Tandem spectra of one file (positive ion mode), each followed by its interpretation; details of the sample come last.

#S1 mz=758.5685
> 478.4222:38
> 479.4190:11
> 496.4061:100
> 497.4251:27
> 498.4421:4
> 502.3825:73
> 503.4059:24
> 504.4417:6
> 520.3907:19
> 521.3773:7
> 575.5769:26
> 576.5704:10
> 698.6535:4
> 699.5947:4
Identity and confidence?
Tentative composition C42H81NO8P+. A better scan would help confirm this. Confidence 0.76. It comes off at 702 s.
Fragment ions: m/z 478.4222 C30H56NO3+; m/z 479.4190 C27H60O4P+; m/z 503.4059 C32H55O4+; m/z 504.4417 C32H58NO3+; m/z 575.5769 C39H75O2+ (C3H6NO6P lost); m/z 576.5704 C38H74NO2+ (C4H7O6P lost)

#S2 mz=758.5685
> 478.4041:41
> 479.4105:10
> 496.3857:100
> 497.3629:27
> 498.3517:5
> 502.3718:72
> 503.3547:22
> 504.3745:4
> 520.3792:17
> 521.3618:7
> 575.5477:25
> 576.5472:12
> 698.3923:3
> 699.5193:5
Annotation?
Tentative composition C42H81NO8P+. A better scan would help confirm this. It comes off at 701 s.

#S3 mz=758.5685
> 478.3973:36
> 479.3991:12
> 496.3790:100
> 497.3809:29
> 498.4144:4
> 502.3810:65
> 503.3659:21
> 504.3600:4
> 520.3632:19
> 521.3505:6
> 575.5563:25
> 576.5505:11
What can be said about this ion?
Tentative composition C42H81NO8P+. A better scan would help confirm this. Confidence 0.76. It comes off at 706 s.
Fragment ions: m/z 478.3973 C26H57NO4P+; m/z 496.3790 C25H55NO6P+; m/z 575.5563 C35H76O3P+ (C7H5NO5 lost)

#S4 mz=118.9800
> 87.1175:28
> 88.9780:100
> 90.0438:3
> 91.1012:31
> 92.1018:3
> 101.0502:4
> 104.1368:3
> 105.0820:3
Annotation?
Reads as inorganic or metal-containing ion. A better scan would help confirm this. Confidence 0.78. It comes off at 700 s.

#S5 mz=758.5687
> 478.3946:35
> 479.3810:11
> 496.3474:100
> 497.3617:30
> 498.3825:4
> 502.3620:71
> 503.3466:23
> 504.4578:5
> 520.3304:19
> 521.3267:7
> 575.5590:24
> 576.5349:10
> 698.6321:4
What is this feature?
Tentative composition C42H81NO8P+. A better scan would help confirm this. Confidence 0.77. It comes off at 704 s.
Fragment ions: m/z 497.3617 C25H54O7P+; m/z 502.3620 C27H53NO5P+; m/z 503.3466 C27H52O6P+; m/z 521.3267 C26H50O8P+; m/z 576.5349 C37H70NO3+ (C5H11O5P lost)

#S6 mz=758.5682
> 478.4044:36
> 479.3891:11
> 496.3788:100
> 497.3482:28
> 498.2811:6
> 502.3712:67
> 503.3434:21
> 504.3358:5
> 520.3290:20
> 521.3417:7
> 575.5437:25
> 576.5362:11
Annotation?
Tentative composition C42H81NO8P+. A better scan would help confirm this. Confidence 0.77. It comes off at 705 s.
Fragment ions: m/z 478.4044 C26H57NO4P+; m/z 496.3788 C25H55NO6P+; m/z 575.5437 C38H71O3+ (C4H10NO5P lost); m/z 576.5362 C37H70NO3+ (C5H11O5P lost)

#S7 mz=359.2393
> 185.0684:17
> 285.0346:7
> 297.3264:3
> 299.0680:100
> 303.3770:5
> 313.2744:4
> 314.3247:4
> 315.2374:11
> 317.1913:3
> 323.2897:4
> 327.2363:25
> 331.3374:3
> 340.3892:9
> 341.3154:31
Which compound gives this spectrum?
Reads as siloxane background ion. A better scan would help confirm this. Confidence 0.93. It comes off at 706 s.

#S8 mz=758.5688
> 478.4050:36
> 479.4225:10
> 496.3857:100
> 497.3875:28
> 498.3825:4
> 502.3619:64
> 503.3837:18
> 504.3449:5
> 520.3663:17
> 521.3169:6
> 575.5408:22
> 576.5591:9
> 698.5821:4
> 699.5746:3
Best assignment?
Tentative composition C42H81NO8P+. A better scan would help confirm this. Confidence 0.76. It comes off at 703 s.
Fragment ions: m/z 478.4050 C26H57NO4P+; m/z 479.4225 C27H60O4P+; m/z 502.3619 C27H53NO5P+; m/z 503.3837 C28H56O5P+; m/z 504.3449 C26H51NO6P+; m/z 575.5408 C38H71O3+ (C4H10NO5P lost)

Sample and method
Instrument: LTQ Orbitrap Velos (Thermo Scientific)
This injection: run type: pooled QC
Data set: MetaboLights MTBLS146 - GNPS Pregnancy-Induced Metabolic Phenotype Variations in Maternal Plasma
